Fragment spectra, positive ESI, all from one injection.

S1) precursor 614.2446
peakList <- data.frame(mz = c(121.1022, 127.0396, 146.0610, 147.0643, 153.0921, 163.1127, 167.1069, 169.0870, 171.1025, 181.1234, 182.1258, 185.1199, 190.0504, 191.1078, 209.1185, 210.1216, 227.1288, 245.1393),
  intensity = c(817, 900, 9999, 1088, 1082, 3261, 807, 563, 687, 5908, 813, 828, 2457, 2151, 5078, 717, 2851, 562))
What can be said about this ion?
Best ion formula, uncertain: C28H40NO14+. It comes off at 3.9 min.
Assigned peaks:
121.1022: C9H13+
127.0396: C6H7O3+
146.0610: C9H8NO+
153.0921: C9H13O2+
163.1127: C11H15O+
169.0870: C9H13O3+
171.1025: C9H15O3+
181.1234: C11H17O2+
185.1199: C10H17O3+
190.0504: C10H8NO3+
191.1078: C12H15O2+
209.1185: C12H17O3+
227.1288: C12H19O4+
245.1393: C12H21O5+

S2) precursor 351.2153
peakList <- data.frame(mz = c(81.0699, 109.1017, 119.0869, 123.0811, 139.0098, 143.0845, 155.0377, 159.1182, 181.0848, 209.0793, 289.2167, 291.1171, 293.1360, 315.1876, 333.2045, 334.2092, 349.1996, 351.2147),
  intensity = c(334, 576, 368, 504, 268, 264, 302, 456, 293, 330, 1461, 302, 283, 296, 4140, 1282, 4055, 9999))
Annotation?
Best ion formula, uncertain: C18H32NaO5+. It comes off at 4.8 min.
Assigned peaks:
81.0699: C6H9+
109.1017: C8H13+
119.0869: C9H11+
159.1182: C12H15+
181.0848: C8H14NaO3+
209.0793: C9H14NaO4+
289.2167: C17H30NaO2+ loss of CH2O3
333.2045: C18H30NaO4+ loss of H2O
351.2147: C18H32NaO5+ precursor

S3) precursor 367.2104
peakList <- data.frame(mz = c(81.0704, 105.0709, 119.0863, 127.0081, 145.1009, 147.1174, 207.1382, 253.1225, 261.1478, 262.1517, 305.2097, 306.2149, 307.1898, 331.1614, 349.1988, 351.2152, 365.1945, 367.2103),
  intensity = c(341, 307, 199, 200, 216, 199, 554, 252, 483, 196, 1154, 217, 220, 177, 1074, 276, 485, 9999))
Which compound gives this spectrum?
Best ion formula, uncertain: C18H32NaO6+. It comes off at 4.2 min.
Assigned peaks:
81.0704: C6H9+
105.0709: C8H9+
119.0863: C9H11+
147.1174: C11H15+
207.1382: C11H20NaO2+
261.1478: C14H22NaO3+
305.2097: C17H30NaO3+ loss of CH2O3
307.1898: C16H28NaO4+ loss of C2H4O2
367.2103: C18H32NaO6+ precursor

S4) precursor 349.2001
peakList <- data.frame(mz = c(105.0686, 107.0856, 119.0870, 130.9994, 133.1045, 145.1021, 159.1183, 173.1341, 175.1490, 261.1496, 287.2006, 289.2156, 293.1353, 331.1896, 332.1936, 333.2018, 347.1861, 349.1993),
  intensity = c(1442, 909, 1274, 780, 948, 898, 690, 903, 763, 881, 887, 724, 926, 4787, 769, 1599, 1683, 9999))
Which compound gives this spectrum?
Best ion formula, uncertain: C18H30NaO5+. It comes off at 4.8 min.
Assigned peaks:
107.0856: C8H11+
119.0870: C9H11+
130.9994: C4H3O5+
145.1021: C11H13+
159.1183: C12H15+
173.1341: C13H17+
175.1490: C13H19+
287.2006: C17H28NaO2+ loss of CH2O3
331.1896: C18H28NaO4+ loss of H2O
349.1993: C18H30NaO5+ precursor

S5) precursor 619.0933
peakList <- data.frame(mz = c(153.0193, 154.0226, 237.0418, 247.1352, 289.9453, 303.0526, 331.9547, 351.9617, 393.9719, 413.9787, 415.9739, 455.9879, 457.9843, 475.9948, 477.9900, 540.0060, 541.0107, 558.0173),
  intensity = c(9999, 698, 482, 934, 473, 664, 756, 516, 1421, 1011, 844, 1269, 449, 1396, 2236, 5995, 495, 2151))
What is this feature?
Likely inorganic or metal-containing ion. This scan alone may not settle the call. It comes off at 3.7 min.

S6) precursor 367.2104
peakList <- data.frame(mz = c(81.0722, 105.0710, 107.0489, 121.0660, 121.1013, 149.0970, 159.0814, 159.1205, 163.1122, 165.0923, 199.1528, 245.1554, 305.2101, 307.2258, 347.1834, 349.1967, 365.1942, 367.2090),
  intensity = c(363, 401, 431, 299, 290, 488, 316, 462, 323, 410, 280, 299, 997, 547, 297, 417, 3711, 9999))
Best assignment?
By mass alone: 121.1013 C9H13+, 121.0660 C8H9O+, 105.0710 C8H9+. It comes off at 4.4 min.

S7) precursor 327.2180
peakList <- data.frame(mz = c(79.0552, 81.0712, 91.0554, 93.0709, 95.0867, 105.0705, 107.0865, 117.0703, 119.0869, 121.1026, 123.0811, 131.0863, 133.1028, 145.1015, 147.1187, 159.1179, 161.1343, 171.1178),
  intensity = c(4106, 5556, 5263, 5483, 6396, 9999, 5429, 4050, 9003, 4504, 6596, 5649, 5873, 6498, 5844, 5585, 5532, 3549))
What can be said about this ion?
Likely formula C18H30O5 ([M+H]+, ion C18H31O5+). It comes off at 4.3 min.
Assigned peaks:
79.0552: C6H7+
81.0712: C6H9+
91.0554: C7H7+
93.0709: C7H9+
95.0867: C7H11+
105.0705: C8H9+
107.0865: C8H11+
117.0703: C9H9+
119.0869: C9H11+
121.1026: C9H13+
131.0863: C10H11+
133.1028: C10H13+
145.1015: C11H13+
147.1187: C11H15+
159.1179: C12H15+
161.1343: C12H17+
171.1178: C13H15+

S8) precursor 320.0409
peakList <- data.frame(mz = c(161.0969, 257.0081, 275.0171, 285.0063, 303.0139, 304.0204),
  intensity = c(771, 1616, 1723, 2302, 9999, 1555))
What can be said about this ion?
Best ion formula, uncertain: C14H10NO8+. This ion alone may not settle the call. It comes off at 3.7 min.

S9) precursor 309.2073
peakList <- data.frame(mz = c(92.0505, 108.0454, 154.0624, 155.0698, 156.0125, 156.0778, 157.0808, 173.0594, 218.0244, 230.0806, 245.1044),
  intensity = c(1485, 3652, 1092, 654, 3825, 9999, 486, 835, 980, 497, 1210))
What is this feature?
Composition C18H29O4+; not identified further. This scan alone may not settle the call. It comes off at 4.3 min.

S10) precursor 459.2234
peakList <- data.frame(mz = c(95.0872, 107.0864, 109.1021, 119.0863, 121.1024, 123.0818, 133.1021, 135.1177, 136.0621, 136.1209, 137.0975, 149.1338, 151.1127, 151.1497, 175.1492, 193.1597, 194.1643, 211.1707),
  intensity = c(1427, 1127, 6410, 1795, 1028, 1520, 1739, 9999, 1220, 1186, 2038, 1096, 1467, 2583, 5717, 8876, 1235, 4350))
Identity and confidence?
[M+H]+ of C22H34O10; a weak lead is CC1=CC(=O)CC(C)(C)C1CCC(C)OC1OC(COC(=O)CC(=O)O)C(O)C(O)C1O or something close to it. Class: Fatty Acyls. It comes off at 4.3 min.
Possible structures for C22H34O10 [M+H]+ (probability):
CC1=CC(=O)CC(C)(C)C1CCC(C)OC1OC(COC(=O)CC(=O)O)C(O)C(O)C1O, p=0.68
something else, p=0.32
Assigned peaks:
95.0872: C7H11+
107.0864: C8H11+
109.1021: C8H13+
119.0863: C9H11+
121.1024: C9H13+
133.1021: C10H13+
135.1177: C10H15+
137.0975: C9H13O+
149.1338: C11H17+
151.1127: C10H15O+
151.1497: C11H19+
175.1492: C13H19+
193.1597: C13H21O+
211.1707: C13H23O2+

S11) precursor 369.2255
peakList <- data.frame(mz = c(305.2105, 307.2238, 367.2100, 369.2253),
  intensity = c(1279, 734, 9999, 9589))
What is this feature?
Best ion formula, uncertain: C18H34NaO6+. It comes off at 4.4 min.

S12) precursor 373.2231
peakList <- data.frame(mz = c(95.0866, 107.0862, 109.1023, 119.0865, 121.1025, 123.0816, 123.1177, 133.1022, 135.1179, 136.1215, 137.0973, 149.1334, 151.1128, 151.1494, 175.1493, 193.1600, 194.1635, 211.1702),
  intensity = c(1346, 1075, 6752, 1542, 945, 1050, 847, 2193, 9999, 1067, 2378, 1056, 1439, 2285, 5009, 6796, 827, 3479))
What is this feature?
Likely formula C19H32O7 ([M+H]+, ion C19H33O7+). Class: Fatty Acyls. It comes off at 4.1 min.
Possible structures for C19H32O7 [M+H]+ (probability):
CC1=CC(=O)CC(C)(C)C1CCC(C)OC1OC(CO)C(O)C(O)C1O, p=0.12
something else, p=0.88
Assigned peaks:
95.0866: C7H11+
107.0862: C8H11+
109.1023: C8H13+
119.0865: C9H11+
121.1025: C9H13+
123.1177: C9H15+
133.1022: C10H13+
135.1179: C10H15+
137.0973: C9H13O+
149.1334: C11H17+
151.1128: C10H15O+
151.1494: C11H19+
175.1493: C13H19+
193.1600: C13H21O+
211.1702: C13H23O2+

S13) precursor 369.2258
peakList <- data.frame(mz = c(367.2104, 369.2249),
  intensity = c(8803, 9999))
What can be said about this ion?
No confident match or formula. It comes off at 4.5 min.

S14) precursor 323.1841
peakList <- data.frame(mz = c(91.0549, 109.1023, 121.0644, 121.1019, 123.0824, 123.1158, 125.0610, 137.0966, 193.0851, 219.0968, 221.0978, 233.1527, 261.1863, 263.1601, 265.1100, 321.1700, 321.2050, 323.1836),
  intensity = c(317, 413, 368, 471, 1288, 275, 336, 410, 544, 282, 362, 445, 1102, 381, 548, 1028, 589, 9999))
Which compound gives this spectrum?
By mass alone: 125.0610 C7H9O2+, 121.1019 C9H13+, 109.1023 C8H13+, 91.0549 C7H7+. It comes off at 4.6 min.

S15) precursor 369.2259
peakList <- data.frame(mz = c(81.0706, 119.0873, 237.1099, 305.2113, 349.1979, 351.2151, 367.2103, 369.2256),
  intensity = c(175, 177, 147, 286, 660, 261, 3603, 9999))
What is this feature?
Best ion formula, uncertain: C18H34NaO6+. This scan alone may not settle the call. It comes off at 4.2 min.

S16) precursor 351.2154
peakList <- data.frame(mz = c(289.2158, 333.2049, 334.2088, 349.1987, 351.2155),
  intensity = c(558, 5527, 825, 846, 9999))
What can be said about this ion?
Best ion formula, uncertain: C18H32NaO5+. It comes off at 4.9 min.
Assigned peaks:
289.2158: C17H30NaO2+ loss of CH2O3
333.2049: C18H30NaO4+ loss of H2O
351.2155: C18H32NaO5+ precursor

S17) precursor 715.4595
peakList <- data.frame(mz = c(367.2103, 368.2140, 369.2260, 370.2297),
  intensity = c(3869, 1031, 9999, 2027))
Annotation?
Candidate ion formulas, none certain: C38H68O10P+ (score 0.11, explains 100%). It comes off at 4.5 min.

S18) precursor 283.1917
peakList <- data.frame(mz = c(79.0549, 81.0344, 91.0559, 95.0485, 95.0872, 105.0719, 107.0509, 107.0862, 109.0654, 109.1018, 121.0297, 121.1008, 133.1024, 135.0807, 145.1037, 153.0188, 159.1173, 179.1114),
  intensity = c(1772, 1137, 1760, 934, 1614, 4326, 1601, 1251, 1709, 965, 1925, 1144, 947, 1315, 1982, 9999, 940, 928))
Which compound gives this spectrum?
Composition C16H27O4+; not identified further. It comes off at 4.1 min.

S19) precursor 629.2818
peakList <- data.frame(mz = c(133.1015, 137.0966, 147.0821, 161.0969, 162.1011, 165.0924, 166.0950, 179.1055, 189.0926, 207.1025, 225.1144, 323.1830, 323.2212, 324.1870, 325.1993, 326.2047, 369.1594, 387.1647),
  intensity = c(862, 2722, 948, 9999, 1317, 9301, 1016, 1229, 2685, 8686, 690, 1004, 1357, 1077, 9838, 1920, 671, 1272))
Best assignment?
Best ion formula, uncertain: C30H45O14+. This scan alone may not settle the call. It comes off at 4.6 min.
Assigned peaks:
133.1015: C10H13+
137.0966: C9H13O+
147.0821: C10H11O+
161.0969: C11H13O+
165.0924: C10H13O2+
189.0926: C12H13O2+
207.1025: C12H15O3+
225.1144: C12H17O4+
323.1830: C25H23+
325.1993: C25H25+
369.1594: C18H25O8+

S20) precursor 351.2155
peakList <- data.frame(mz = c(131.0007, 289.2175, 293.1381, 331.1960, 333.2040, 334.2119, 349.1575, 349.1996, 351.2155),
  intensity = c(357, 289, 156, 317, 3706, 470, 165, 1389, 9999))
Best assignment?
Best ion formula, uncertain: C18H32NaO5+. This scan alone may not settle the call. It comes off at 4.9 min.

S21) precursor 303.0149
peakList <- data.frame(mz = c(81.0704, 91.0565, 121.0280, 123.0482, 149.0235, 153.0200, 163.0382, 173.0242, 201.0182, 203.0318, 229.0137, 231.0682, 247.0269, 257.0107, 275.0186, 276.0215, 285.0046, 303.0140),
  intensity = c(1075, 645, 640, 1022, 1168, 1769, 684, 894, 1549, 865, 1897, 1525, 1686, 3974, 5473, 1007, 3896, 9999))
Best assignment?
Composition C14H7O8+; not identified further. It comes off at 3.9 min.

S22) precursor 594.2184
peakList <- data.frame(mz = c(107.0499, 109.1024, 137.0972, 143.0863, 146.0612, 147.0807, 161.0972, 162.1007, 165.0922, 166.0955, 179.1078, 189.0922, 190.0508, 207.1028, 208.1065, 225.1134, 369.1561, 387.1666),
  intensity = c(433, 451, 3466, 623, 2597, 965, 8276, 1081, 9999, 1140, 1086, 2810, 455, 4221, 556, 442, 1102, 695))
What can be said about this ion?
Likely CC(=CC=CCC(C)C(O)CC(=O)O)C(=O)OCC1OC(OC2(C(=O)O)CC(=O)Nc3ccccc32)C(O)C(O)C1O or a close isomer (C28H35NO13, [M+H]+). It comes off at 4.1 min.
Possible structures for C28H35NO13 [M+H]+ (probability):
CC(=CC=CCC(C)C(O)CC(=O)O)C(=O)OCC1OC(OC2(C(=O)O)CC(=O)Nc3ccccc32)C(O)C(O)C1O, p=0.74
something else, p=0.26
Assigned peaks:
107.0499: C7H7O+
109.1024: C8H13+
137.0972: C9H13O+
143.0863: C11H11+
146.0612: C9H8NO+
147.0807: C10H11O+
161.0972: C11H13O+
165.0922: C10H13O2+
179.1078: C11H15O2+
189.0922: C12H13O2+
190.0508: C10H8NO3+
207.1028: C12H15O3+
225.1134: C12H17O4+
369.1561: C18H25O8+
387.1666: C18H27O9+

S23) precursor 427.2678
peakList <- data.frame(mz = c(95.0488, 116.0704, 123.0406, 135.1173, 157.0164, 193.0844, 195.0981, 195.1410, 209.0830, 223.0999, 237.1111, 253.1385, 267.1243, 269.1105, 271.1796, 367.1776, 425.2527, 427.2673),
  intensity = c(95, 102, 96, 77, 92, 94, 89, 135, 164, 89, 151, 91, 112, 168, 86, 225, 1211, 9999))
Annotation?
Best ion formula, uncertain: C21H40NaO7+. This ion alone may not settle the call. It comes off at 5.0 min.

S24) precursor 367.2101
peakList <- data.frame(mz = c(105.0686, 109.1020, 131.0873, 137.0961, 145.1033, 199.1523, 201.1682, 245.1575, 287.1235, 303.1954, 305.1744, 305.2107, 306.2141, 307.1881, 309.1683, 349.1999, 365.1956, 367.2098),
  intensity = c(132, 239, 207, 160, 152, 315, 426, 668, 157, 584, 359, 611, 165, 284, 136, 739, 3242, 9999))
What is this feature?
Best ion formula, uncertain: C18H32NaO6+. It comes off at 4.3 min.

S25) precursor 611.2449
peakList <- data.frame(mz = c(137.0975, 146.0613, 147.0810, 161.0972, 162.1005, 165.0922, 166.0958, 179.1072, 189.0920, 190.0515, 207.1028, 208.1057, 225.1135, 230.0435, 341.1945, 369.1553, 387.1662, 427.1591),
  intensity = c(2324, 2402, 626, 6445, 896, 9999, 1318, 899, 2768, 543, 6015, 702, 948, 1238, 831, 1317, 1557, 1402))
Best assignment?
[M+NH4]+ of C28H35NO13; a weak lead is CC(=CC=CCC(C)C(O)CC(=O)O)C(=O)OCC1OC(OC2(C(=O)O)CC(=O)Nc3ccccc32)C(O)C(O)C1O or something close to it. Class: Saccharolipids. It comes off at 4.0 min.
Possible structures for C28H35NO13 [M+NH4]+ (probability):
CC(=CC=CCC(C)C(O)CC(=O)O)C(=O)OCC1OC(OC2(C(=O)O)CC(=O)Nc3ccccc32)C(O)C(O)C1O, p=0.40
something else, p=0.60
Assigned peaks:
137.0975: C9H13O+
146.0613: C9H8NO+
147.0810: C10H11O+
161.0972: C11H13O+
165.0922: C10H13O2+
179.1072: C11H15O2+
189.0920: C12H13O2+
190.0515: C10H8NO3+
207.1028: C12H15O3+
225.1135: C12H17O4+
230.0435: C9H10O7+•
427.1591: C15H27N2O12+

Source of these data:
Source given for the study: food metagenome
MS platform: maXis
Preparation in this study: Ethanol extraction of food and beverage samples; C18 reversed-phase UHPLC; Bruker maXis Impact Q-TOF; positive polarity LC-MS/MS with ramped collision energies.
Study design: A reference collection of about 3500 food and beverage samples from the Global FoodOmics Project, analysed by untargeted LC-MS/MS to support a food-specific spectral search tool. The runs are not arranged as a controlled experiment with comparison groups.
Material: food and beverage
Extract: ethanol
Method: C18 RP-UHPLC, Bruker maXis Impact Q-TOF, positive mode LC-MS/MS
Study: Global Foodomics dataset 3500
